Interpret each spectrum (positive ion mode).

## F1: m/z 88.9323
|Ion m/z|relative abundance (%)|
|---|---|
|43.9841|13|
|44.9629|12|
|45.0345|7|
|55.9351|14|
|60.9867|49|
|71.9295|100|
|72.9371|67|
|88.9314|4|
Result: Likely inorganic or metal-containing ion.

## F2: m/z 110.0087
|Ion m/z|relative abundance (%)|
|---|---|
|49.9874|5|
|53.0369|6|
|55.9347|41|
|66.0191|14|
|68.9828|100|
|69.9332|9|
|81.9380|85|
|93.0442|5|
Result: Likely inorganic or metal-containing ion.

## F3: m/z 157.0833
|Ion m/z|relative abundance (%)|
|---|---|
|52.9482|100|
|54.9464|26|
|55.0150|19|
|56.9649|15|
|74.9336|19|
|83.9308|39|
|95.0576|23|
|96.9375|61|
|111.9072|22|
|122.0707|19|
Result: Formula: undetermined. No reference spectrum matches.

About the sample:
Source: Homo sapiens
MS platform: 6545 Q-TOF LC/MS
Study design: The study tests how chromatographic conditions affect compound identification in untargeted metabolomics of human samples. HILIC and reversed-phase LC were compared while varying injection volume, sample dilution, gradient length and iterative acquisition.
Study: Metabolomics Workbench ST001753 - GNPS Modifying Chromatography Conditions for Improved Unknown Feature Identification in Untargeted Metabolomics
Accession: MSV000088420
